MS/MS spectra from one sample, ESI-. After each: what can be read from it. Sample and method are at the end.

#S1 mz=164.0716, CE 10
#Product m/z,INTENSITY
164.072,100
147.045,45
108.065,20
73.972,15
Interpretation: Ion C9H10NO2-, likely [M-H]- of C9H11NO2; structure open. tR 387 s.
Peak assignments: 164.072 = C9H10NO2- (precursor); 147.045 = C9H7O2- loss of NH3
Possible structures for C9H11NO2 [M-H]- (probability): 4-(2-aminocyclopropyl)benzene-1,3-diol, NC1CC1c1ccc(O)cc1O 0.06; Phenylalanine, NC(Cc1ccccc1)C(=O)O 0.04; other 0.90

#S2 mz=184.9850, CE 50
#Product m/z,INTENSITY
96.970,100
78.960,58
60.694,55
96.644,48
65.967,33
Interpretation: Ion C3H6O7P-, likely [M-H]- of C3H7O7P; structure open. A better scan would help confirm this. tR 389 s.
Peak assignments: 96.970 = H2O4P- loss of C3H4O3; 78.960 = O3P- loss of C3H6O4
Possible structures for C3H7O7P [M-H]- (probability): 3-phosphoglyceric acid, O=C(O)C(O)COP(=O)(O)O 0.38; 2-phosphoglyceric acid, O=C(O)C(CO)OP(=O)(O)O 0.18; phosphono 2,3-dihydroxypropanoate, O=C(OP(=O)(O)O)C(O)CO 0.05; other 0.39

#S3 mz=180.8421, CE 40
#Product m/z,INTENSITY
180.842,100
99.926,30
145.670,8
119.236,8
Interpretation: Reads as inorganic or metal-containing ion. A better scan would help confirm this. tR 391 s.

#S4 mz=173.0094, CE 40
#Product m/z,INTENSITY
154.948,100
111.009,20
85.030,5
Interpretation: Composition C6H5O6-; not identified further. A better scan would help confirm this. Some main peaks are unassigned, so the spectrum may be mixed. The spectrum may be mixed. tR 394 s.

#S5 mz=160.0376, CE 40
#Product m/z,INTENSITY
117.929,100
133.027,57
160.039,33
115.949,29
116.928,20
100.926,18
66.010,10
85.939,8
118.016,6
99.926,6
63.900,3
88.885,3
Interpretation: Tentative composition C5H2N7-. Some main peaks are unassigned, so the spectrum may be mixed. The spectrum may be mixed. tR 396 s.

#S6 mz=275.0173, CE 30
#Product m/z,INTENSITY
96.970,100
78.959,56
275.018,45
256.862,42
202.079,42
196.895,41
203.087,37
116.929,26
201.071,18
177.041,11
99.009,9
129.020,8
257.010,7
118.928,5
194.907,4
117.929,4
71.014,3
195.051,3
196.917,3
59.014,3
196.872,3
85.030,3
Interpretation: Tentative composition C6H12O10P-. This spectrum alone may not be enough to confirm it. tR 397 s.

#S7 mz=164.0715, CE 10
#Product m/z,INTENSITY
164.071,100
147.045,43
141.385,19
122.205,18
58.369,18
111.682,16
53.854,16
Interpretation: Composition C9H10NO2-; not identified further. A better scan would help confirm this. tR 398 s.

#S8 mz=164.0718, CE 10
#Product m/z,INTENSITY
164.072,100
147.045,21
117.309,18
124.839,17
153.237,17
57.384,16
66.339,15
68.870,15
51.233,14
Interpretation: Composition C9H10NO2-; not identified further. A better scan would help confirm this. tR 403 s.

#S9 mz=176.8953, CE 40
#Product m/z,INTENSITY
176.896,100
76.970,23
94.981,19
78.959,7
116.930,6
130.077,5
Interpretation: Reads as inorganic or metal-containing ion. tR 427 s.

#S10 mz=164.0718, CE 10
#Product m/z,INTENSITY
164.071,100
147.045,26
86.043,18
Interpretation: Ion C9H10NO2-, likely [M-H]- of C9H11NO2; structure open. A better scan would help confirm this. tR 429 s.
Peak assignments: 164.071 = C9H10NO2- (precursor); 147.045 = C9H7O2- loss of NH3

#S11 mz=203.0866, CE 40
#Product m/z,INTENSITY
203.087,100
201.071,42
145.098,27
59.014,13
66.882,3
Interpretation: Ion C16H11-, likely [M-H]- of C16H12; structure open. The spectrum may be mixed. tR 430 s.

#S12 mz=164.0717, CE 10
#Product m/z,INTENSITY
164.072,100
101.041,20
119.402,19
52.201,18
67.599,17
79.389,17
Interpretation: Composition C9H10NO2-; not identified further. A better scan would help confirm this. tR 436 s.

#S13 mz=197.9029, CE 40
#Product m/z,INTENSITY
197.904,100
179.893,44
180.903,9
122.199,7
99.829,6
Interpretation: Reads as inorganic or metal-containing ion. A better scan would help confirm this. tR 443 s.

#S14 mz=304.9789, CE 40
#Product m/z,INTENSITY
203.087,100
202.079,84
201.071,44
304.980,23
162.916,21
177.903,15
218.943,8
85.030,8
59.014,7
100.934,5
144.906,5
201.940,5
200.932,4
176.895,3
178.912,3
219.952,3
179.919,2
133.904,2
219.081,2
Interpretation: Not annotated. tR 447 s.

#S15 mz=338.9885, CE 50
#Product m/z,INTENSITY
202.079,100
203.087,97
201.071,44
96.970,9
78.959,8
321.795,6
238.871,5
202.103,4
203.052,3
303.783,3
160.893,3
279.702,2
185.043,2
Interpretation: Tentative composition C6H13O12P2-. Some main peaks are unassigned, so the spectrum may be mixed. The spectrum may be mixed. tR 447 s.

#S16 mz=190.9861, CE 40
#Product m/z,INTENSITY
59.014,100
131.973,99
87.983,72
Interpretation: Reads as inorganic or metal-containing ion. tR 476 s.

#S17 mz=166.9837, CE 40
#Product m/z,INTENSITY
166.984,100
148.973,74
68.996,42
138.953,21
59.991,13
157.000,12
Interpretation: Mass differences fit H2O to 148.973, C2H4 to 138.953. tR 486 s.

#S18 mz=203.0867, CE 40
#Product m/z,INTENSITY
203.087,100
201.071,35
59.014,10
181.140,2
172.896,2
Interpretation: Ion C16H11-, likely [M-H]- of C16H12; structure open. tR 489 s.

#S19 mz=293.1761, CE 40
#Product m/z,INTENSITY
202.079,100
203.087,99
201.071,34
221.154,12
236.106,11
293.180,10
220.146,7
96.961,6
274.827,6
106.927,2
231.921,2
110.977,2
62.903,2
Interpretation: Tentative composition C17H25O4-. Some main peaks are unassigned, so the spectrum may be mixed. tR 489 s.

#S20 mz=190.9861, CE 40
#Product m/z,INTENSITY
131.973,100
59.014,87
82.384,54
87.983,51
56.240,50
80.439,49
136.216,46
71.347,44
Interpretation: Reads as inorganic or metal-containing ion. tR 492 s.

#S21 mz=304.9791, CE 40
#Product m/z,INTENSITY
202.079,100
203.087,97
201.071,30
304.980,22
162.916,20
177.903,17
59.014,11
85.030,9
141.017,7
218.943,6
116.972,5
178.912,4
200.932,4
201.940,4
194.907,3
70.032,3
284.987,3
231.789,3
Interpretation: Unassigned. tR 528 s.

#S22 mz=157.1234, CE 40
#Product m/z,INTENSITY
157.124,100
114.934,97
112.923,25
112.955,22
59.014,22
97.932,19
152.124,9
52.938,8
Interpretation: Ion C9H17O2-, likely [M-H]- of C9H18O2; structure open. The spectrum may be mixed. tR 557 s.

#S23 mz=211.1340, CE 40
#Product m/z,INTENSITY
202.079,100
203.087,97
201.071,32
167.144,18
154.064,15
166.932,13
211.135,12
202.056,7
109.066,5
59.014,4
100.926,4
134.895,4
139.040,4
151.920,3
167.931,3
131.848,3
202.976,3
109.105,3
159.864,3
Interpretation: Ion C12H19O3-, likely [M-H]- of C12H20O3; structure open. Some main peaks are unassigned, so the spectrum may be mixed. tR 568 s.

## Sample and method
Instrument: Thermo Orbitrap Exploris 120
This injection: run type: pooled QC; chromatography: HILIC; Atlantis Premier BEH Z-HILIC Column (2.1 × 100 mm, 1.7 μm); material: Colon
Title: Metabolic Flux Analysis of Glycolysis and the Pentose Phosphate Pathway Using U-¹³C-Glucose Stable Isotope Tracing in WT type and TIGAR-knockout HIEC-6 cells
